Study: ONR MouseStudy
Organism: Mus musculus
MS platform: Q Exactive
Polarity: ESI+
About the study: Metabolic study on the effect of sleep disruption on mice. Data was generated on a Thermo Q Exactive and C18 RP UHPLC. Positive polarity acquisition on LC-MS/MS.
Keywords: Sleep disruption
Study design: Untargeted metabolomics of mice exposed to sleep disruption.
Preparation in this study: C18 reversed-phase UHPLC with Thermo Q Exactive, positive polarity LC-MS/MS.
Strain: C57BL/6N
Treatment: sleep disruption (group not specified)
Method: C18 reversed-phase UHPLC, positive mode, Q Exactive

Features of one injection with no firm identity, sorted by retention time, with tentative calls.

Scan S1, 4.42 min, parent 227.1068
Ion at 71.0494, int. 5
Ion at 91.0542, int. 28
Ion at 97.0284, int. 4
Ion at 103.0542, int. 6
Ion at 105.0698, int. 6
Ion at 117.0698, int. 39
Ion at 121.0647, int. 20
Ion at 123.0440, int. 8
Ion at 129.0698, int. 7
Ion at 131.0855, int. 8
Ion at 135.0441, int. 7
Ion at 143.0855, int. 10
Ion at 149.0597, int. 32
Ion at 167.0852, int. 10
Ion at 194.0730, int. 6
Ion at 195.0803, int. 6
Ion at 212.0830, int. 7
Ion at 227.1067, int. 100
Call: [M+H]+ of C15H14O2; a weak lead is Pinosylvin methyl ether, COc1cc(O)cc(C=Cc2ccccc2)c1 or something close to it. (p = 0.51).
Structure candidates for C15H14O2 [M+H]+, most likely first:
- Pinosylvin methyl ether, COc1cc(O)cc(C=Cc2ccccc2)c1 (0.38)
- C=C1C(OC)=CC(=O)C1C=Cc1ccccc1 (0.04)
- 5-methoxy-2-[(E)-2-phenylethenyl]phenol, COc1ccc(C=Cc2ccccc2)c(O)c1 (0.03)
- not listed (0.55)
Annotated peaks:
- 71.0494 C4H7O+
- 91.0542 C7H7+
- 97.0284 C5H5O2+
- 103.0542 C8H7+
- 105.0698 C8H9+
- 117.0698 C9H9+
- 123.0440 C7H7O2+
- 129.0698 C10H9+ loss of C5H6O2
- 131.0855 C10H11+ loss of C5H4O2
- 135.0441 C8H7O2+ loss of C7H8
- 143.0855 C11H11+ loss of C4H4O2
- 149.0597 C9H9O2+ loss of C6H6
- 167.0852 C13H11+ loss of C2H4O2
- 194.0730 C14H10O+•
- 195.0803 C14H11O+ loss of CH4O
- 212.0830 C14H12O2+•
- 227.1067 C15H15O2+ precursor

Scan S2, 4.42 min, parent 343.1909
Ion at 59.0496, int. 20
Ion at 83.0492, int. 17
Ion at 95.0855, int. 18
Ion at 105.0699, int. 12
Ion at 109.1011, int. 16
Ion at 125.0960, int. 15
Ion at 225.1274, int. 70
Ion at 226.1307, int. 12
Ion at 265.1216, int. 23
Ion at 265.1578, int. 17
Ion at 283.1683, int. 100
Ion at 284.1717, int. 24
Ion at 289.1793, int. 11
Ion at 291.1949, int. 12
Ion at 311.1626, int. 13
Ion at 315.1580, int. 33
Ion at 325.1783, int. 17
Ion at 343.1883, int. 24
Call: Best ion formula, uncertain: C21H27O4+. (p = 0.63).
Annotated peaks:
- 59.0496 C3H7O+
- 83.0492 C5H7O+
- 95.0855 C7H11+
- 105.0699 C8H9+
- 109.1011 C8H13+
- 125.0960 C8H13O+
- 225.1274 C16H17O+
- 265.1216 C18H17O2+ loss of C3H10O2
- 265.1578 C19H21O+ loss of C2H6O3
- 283.1683 C19H23O2+ loss of C2H4O2
- 289.1793 C18H25O3+ loss of C3H2O
- 311.1626 C20H23O3+ loss of CH4O
- 315.1580 C19H23O4+ loss of C2H4
- 325.1783 C21H25O3+ loss of H2O
- 343.1883 C21H27O4+ precursor

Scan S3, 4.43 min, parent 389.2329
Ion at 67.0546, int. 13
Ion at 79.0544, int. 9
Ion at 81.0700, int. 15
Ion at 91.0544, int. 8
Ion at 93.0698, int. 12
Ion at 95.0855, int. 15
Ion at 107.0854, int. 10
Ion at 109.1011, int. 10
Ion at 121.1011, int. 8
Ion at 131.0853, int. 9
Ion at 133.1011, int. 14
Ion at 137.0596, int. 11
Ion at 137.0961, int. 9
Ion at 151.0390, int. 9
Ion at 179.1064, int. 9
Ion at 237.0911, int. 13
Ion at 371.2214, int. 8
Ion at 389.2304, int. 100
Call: Best ion formula, uncertain: C23H33O5+. This scan alone may not settle the call. (p = 0.80).
Annotated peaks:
- 67.0546 C5H7+
- 79.0544 C6H7+
- 81.0700 C6H9+
- 91.0544 C7H7+
- 93.0698 C7H9+
- 95.0855 C7H11+
- 107.0854 C8H11+
- 109.1011 C8H13+
- 121.1011 C9H13+
- 131.0853 C10H11+
- 133.1011 C10H13+
- 137.0961 C9H13O+
- 151.0390 C8H7O3+
- 179.1064 C11H15O2+
- 371.2214 C23H31O4+ loss of H2O
- 389.2304 C23H33O5+ precursor

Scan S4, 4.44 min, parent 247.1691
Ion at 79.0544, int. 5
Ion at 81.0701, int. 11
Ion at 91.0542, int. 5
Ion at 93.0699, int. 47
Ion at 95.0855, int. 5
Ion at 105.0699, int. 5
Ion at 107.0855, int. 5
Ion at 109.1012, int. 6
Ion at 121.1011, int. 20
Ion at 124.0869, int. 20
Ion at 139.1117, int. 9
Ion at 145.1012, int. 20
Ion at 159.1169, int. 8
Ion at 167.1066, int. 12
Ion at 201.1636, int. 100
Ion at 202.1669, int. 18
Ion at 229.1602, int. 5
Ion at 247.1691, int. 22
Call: Likely formula C16H22O2 ([M+H]+, ion C16H23O2+). (p = 0.86).
Annotated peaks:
- 79.0544 C6H7+
- 81.0701 C6H9+
- 91.0542 C7H7+
- 93.0699 C7H9+
- 95.0855 C7H11+
- 105.0699 C8H9+
- 107.0855 C8H11+
- 109.1012 C8H13+
- 121.1011 C9H13+
- 139.1117 C9H15O+
- 145.1012 C11H13+
- 159.1169 C12H15+ loss of C4H8O2
- 167.1066 C10H15O2+ loss of C6H8
- 201.1636 C15H21+ loss of CH2O2
- 247.1691 C16H23O2+ precursor

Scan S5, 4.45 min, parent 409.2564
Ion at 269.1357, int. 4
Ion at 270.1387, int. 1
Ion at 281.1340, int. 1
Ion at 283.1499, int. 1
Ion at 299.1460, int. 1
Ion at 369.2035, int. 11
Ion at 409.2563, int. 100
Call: Best ion formula, uncertain: C21H38NaO6+. This ion alone may not settle the call.

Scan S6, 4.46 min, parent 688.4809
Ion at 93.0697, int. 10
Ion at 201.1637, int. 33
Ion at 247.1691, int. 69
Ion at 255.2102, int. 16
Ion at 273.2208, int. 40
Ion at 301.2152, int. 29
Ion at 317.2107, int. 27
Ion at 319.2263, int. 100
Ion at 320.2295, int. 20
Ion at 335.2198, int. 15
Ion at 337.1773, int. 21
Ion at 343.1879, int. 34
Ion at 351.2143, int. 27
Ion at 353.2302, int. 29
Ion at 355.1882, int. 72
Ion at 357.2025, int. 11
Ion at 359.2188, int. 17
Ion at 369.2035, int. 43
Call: By mass alone: 93.0697 C7H9+.

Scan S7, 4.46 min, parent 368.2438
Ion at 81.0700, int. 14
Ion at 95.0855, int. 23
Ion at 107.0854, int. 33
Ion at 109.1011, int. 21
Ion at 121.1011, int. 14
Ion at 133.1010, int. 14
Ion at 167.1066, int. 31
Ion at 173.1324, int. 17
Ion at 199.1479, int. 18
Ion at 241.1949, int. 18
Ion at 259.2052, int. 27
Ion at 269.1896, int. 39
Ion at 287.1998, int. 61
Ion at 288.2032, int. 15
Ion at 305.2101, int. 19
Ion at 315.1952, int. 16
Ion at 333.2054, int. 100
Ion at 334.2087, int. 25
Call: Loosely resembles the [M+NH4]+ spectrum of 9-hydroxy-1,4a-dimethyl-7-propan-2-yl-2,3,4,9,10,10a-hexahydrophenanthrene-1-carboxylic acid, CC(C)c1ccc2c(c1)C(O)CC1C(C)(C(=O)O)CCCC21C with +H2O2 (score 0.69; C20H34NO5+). Tentative formulas, best first: C20H34NO5+ (91% of fragment height). If right, neutral C20H30O5, [M+NH4]+. If C20H34NO5+: fragments: 333.2054 C20H29O4+, 315.1952 C20H27O3+, 305.2101 C19H29O3+, 287.1998 C19H27O2+, 269.1896 C19H25O+, 259.2052 C18H27O+, 241.1949 C18H25+, 199.1479 C15H19+, 173.1324 C13H17+, 167.1066 C10H15O2+, 133.1010 C10H13+, 121.1011 C9H13+, 109.1011 C8H13+, 107.0854 C8H11+, 95.0855 C7H11+, 81.0700 C6H9+.

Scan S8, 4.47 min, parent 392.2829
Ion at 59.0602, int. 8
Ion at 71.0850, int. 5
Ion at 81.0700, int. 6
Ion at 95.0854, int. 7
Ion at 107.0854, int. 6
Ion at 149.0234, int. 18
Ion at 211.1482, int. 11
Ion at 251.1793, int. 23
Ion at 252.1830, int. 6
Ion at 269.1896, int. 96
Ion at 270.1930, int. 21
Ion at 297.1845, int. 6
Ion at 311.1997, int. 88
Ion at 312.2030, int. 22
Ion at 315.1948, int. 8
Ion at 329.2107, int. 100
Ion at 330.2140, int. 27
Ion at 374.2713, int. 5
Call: By mass alone: 107.0854 C8H11+, 95.0854 C7H11+, 81.0700 C6H9+, 71.0850 C5H11+, 59.0602 C2H7N2+.

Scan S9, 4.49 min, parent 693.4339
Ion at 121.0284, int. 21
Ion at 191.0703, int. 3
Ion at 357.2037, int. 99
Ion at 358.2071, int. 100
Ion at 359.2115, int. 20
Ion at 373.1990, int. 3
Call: Best ion formula, uncertain: C42H61O8+. This ion alone may not settle the call. Some main peaks are unassigned, so the spectrum may be mixed.

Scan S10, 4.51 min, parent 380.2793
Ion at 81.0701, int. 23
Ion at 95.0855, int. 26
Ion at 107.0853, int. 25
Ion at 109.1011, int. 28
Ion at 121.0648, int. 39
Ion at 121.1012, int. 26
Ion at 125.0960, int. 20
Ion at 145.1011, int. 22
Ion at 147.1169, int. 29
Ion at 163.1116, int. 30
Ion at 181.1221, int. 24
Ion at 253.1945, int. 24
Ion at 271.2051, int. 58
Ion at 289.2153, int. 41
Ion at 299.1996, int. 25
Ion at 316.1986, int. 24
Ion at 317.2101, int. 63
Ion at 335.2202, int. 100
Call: Likely formula C22H34O4 ([M+NH4]+, ion C22H38NO4+). (p = 0.82).
Annotated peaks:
- 81.0701 C6H9+
- 95.0855 C7H11+
- 107.0853 C8H11+
- 109.1011 C8H13+
- 121.1012 C9H13+
- 125.0960 C8H13O+
- 145.1011 C11H13+
- 147.1169 C11H15+
- 163.1116 C11H15O+
- 181.1221 C11H17O2+
- 253.1945 C19H25+
- 271.2051 C19H27O+
- 289.2153 C19H29O2+ loss of C3H9NO2
- 299.1996 C20H27O2+ loss of C2H11NO2
- 317.2101 C20H29O3+ loss of C2H9NO
- 335.2202 C20H31O4+ loss of C2H7N

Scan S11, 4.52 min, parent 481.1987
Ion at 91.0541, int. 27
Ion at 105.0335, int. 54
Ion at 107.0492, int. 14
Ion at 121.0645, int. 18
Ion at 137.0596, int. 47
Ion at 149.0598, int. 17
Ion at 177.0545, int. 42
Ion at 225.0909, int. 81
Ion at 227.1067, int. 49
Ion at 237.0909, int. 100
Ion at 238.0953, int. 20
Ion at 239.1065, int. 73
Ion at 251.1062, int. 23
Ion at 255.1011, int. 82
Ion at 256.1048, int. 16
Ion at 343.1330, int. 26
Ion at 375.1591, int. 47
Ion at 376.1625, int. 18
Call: Likely formula C31H28O5 ([M+H]+, ion C31H29O5+). (p = 0.74).
Annotated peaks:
- 91.0541 C7H7+
- 105.0335 C7H5O+
- 107.0492 C7H7O+
- 149.0598 C9H9O2+
- 177.0545 C10H9O3+
- 225.0909 C15H13O2+
- 227.1067 C15H15O2+
- 237.0909 C16H13O2+
- 239.1065 C16H15O2+
- 251.1062 C17H15O2+
- 255.1011 C16H15O3+
- 343.1330 C23H19O3+
- 375.1591 C24H23O4+

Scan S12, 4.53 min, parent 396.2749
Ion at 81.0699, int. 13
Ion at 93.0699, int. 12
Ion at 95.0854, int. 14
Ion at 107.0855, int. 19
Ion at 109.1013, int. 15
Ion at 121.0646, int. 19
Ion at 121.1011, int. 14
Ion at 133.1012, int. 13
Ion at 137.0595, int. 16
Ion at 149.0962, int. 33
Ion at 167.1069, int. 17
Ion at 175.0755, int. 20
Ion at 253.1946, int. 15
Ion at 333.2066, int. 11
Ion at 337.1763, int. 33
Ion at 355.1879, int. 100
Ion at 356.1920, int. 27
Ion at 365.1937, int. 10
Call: Likely formula C22H34O5 ([M+NH4]+, ion C22H38NO5+). This scan alone may not settle the call. (p = 0.71).
Structure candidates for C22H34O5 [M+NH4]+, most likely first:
- CC(=O)OCC1=CC(=O)CC2C1(C)CCC(C)C2(C)CCC(C)CC(=O)O (0.05)
- Pleuromutilin, C=CC1(C)CC(OC(=O)CO)C2(C)C(C)CCC3(CCC(=O)C32)C(C)C1O (0.04)
- CC(=O)OCC1(O)CC23CCC4C(C)(C(=O)O)CCCC4(C)C2CCC1C3 (0.03)
- not listed (0.88)
Annotated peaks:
- 81.0699 C6H9+
- 93.0699 C7H9+
- 95.0854 C7H11+
- 107.0855 C8H11+
- 109.1013 C8H13+
- 121.1011 C9H13+
- 133.1012 C10H13+
- 149.0962 C10H13O+
- 167.1069 C10H15O2+
- 175.0755 C11H11O2+
- 253.1946 C19H25+
- 333.2066 C20H29O4+ loss of C2H9NO

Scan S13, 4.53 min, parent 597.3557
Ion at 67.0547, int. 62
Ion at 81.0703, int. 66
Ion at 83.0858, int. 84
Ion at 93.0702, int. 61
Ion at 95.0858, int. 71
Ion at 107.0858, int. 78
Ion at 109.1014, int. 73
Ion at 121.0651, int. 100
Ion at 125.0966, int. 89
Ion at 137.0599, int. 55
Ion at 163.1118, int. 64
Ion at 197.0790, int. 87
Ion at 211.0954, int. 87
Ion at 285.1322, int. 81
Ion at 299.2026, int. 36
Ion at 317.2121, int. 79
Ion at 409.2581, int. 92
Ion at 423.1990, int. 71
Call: By mass alone: 163.1118 C11H15O+, 125.0966 C8H13O+, 109.1014 C8H13+, 107.0858 C8H11+, 95.0858 C7H11+, 93.0702 C7H9+, 83.0858 C6H11+, 81.0703 C6H9+, 67.0547 C5H7+.

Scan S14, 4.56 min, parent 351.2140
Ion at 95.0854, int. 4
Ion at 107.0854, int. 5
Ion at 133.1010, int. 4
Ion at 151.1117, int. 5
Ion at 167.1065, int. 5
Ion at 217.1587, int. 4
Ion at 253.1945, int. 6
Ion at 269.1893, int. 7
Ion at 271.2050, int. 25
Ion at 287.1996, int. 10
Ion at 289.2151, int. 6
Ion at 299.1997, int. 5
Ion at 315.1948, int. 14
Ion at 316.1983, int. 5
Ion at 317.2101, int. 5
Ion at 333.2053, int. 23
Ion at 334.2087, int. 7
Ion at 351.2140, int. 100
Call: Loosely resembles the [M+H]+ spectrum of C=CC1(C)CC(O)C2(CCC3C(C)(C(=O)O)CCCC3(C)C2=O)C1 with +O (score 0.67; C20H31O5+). Neutral losses: CH2O2 + H2O to 287.1996. By mass alone: 151.1117 C10H15O+, 133.1010 C10H13+, 107.0854 C8H11+, 95.0854 C7H11+.

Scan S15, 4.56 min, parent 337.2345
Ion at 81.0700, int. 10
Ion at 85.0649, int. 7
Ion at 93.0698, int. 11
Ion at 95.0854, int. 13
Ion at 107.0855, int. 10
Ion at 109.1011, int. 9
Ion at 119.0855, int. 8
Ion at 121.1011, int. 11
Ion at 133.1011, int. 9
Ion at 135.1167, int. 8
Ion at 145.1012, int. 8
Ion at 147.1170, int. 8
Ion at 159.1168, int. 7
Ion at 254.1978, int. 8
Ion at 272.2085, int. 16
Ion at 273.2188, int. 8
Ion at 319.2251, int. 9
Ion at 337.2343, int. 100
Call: Neutral losses: H2O to 319.2251, CH2O2 + H2O to 273.2188. By mass alone: 135.1167 C10H15+, 133.1011 C10H13+, 121.1011 C9H13+, 119.0855 C9H11+, 109.1011 C8H13+, 107.0855 C8H11+, 95.0854 C7H11+, 93.0698 C7H9+, 85.0649 C5H9O+, 81.0700 C6H9+.

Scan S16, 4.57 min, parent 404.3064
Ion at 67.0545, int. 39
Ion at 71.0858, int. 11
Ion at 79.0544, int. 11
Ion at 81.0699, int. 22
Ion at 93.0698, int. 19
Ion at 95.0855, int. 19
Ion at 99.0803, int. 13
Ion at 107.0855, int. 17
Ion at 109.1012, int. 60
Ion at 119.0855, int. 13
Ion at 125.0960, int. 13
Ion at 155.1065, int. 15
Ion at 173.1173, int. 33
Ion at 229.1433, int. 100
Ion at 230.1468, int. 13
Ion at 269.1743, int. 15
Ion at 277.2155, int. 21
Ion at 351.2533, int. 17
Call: By mass alone: 173.1173 C9H17O3+, 125.0960 C8H13O+, 119.0855 C9H11+, 109.1012 C8H13+, 107.0855 C8H11+, 99.0803 C6H11O+, 95.0855 C7H11+, 93.0698 C7H9+, 81.0699 C6H9+, 79.0544 C6H7+, 71.0858 C5H11+, 67.0545 C5H7+.

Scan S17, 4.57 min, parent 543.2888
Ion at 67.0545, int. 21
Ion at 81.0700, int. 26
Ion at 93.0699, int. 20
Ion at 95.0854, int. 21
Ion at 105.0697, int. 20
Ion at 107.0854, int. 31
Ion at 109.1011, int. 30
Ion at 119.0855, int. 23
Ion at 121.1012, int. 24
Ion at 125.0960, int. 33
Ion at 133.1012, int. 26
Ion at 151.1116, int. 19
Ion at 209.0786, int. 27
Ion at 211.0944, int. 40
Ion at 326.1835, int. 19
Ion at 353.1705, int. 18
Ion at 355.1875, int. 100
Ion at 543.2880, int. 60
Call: By mass alone: 151.1116 C10H15O+, 133.1012 C10H13+, 125.0960 C8H13O+, 121.1012 C9H13+, 119.0855 C9H11+, 109.1011 C8H13+, 107.0854 C8H11+, 105.0697 C8H9+, 95.0854 C7H11+, 93.0699 C7H9+, 81.0700 C6H9+, 67.0545 C5H7+.

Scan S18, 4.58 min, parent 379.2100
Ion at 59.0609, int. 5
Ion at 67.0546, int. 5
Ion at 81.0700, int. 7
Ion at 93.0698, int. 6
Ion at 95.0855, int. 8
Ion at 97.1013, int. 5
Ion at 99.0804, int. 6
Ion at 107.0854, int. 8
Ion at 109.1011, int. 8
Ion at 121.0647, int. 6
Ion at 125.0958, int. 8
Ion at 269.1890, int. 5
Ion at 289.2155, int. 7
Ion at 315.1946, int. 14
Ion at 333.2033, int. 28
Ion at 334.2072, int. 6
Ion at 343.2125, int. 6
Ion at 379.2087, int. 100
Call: Neutral losses: CH2O2 + H2O to 315.1946. By mass alone: 109.1011 C8H13+, 107.0854 C8H11+, 99.0804 C6H11O+, 97.1013 C7H13+, 95.0855 C7H11+, 93.0698 C7H9+, 81.0700 C6H9+, 67.0546 C5H7+, 59.0609 C2H7N2+.

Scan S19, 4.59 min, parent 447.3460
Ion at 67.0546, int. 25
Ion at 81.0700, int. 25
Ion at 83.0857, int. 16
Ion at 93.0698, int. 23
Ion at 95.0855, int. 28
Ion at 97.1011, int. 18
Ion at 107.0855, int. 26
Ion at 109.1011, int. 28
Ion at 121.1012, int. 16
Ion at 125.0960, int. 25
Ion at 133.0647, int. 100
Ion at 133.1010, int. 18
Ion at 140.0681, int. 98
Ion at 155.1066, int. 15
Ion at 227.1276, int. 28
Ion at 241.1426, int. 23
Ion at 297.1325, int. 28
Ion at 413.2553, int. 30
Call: Best ion formula, uncertain: C28H47O4+. This scan alone may not settle the call. (p = 0.90).
Annotated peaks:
- 67.0546 C5H7+
- 81.0700 C6H9+
- 83.0857 C6H11+
- 93.0698 C7H9+
- 95.0855 C7H11+
- 97.1011 C7H13+
- 107.0855 C8H11+
- 109.1011 C8H13+
- 121.1012 C9H13+
- 125.0960 C8H13O+
- 133.0647 C9H9O+
- 133.1010 C10H13+
- 155.1066 C9H15O2+
- 227.1276 C12H19O4+
- 241.1426 C13H21O4+

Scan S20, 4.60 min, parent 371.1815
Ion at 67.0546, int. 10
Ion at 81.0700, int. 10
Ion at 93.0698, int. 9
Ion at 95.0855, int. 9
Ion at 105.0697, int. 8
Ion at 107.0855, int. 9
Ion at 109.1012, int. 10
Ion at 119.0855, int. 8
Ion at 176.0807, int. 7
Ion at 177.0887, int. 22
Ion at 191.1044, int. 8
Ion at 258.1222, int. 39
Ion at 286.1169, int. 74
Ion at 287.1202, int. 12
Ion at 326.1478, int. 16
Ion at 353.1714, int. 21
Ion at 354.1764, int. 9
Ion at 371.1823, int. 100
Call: Best ion formula, uncertain: C20H28NaO5+. This ion alone may not settle the call. (p = 0.83).
Annotated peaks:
- 67.0546 C5H7+
- 81.0700 C6H9+
- 93.0698 C7H9+
- 95.0855 C7H11+
- 105.0697 C8H9+
- 107.0855 C8H11+
- 109.1012 C8H13+
- 119.0855 C9H11+
- 177.0887 C9H14NaO2+
- 191.1044 C10H16NaO2+
- 258.1222 C14H19NaO3+•
- 286.1169 C15H19NaO4+•
- 326.1478 C18H23NaO4+•
- 353.1714 C20H26NaO4+ loss of H2O
- 371.1823 C20H28NaO5+ precursor

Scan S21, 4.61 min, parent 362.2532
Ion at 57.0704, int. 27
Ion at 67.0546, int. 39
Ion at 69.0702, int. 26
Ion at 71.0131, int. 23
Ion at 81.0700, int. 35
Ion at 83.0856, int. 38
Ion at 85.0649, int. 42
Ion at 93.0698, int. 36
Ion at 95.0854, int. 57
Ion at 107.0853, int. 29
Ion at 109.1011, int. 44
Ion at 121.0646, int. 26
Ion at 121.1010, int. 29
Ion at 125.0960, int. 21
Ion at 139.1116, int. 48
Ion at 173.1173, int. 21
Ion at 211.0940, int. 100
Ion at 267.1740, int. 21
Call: Likely formula C18H32O6 ([M+NH4]+, ion C18H36NO6+). Class: Fatty Acyls. (p = 0.97).
Annotated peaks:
- 57.0704 C4H9+
- 67.0546 C5H7+
- 69.0702 C5H9+
- 71.0131 C3H3O2+
- 81.0700 C6H9+
- 83.0856 C6H11+
- 85.0649 C5H9O+
- 93.0698 C7H9+
- 95.0854 C7H11+
- 107.0853 C8H11+
- 109.1011 C8H13+
- 121.1010 C9H13+
- 125.0960 C8H13O+
- 139.1116 C9H15O+
- 173.1173 C9H17O3+

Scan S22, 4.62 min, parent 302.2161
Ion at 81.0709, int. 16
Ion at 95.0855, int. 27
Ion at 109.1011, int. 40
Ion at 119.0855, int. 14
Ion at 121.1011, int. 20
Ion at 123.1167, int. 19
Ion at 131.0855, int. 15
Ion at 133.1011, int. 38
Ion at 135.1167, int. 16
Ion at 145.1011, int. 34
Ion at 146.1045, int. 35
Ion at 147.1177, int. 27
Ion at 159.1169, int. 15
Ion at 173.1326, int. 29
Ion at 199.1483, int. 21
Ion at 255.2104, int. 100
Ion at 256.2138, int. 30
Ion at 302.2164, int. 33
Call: By mass alone: 123.1167 C9H15+, 109.1011 C8H13+, 95.0855 C7H11+.

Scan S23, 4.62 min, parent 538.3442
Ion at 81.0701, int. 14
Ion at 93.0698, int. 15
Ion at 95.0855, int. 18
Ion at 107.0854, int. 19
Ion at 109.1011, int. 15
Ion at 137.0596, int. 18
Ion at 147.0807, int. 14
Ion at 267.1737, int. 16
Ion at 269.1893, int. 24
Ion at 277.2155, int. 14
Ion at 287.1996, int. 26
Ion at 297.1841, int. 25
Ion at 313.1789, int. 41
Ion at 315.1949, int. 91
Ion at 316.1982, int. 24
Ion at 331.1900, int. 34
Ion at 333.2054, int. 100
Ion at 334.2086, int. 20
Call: By mass alone: 109.1011 C8H13+, 107.0854 C8H11+, 95.0855 C7H11+, 93.0698 C7H9+, 81.0701 C6H9+.

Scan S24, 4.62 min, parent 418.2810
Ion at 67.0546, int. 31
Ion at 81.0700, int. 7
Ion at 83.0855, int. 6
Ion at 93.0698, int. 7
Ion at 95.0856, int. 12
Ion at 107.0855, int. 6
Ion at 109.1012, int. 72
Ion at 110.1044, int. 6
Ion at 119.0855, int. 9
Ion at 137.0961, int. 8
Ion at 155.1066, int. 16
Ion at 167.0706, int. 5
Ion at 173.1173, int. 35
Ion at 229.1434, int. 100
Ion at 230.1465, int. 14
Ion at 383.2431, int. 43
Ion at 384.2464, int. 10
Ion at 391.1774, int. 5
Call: Likely formula C21H36O7 ([M+NH4]+, ion C21H40NO7+). This scan alone may not settle the call. (p = 0.73).
Annotated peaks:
- 67.0546 C5H7+
- 81.0700 C6H9+
- 83.0855 C6H11+
- 93.0698 C7H9+
- 95.0856 C7H11+
- 107.0855 C8H11+
- 109.1012 C8H13+
- 119.0855 C9H11+
- 137.0961 C9H13O+
- 155.1066 C9H15O2+
- 167.0706 C9H11O3+
- 173.1173 C9H17O3+
- 229.1434 C12H21O4+
- 383.2431 C21H35O6+ loss of H2O + NH3

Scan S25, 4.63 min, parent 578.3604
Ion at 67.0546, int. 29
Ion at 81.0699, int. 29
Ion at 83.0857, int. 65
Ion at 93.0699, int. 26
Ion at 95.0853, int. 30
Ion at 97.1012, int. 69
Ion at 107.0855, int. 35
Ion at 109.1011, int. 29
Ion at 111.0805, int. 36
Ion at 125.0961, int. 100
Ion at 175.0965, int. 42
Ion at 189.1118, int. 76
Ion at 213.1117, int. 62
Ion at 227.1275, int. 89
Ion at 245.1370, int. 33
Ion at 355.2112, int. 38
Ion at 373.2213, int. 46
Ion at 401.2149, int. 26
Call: Tentative formulas, best first: C31H52N3O5S+ (96% of fragment height). By mass alone: 125.0961 C8H13O+, 111.0805 C7H11O+, 109.1011 C8H13+, 107.0855 C8H11+, 97.1012 C7H13+, 95.0853 C7H11+, 93.0699 C7H9+, 83.0857 C6H11+, 81.0699 C6H9+, 67.0546 C5H7+.
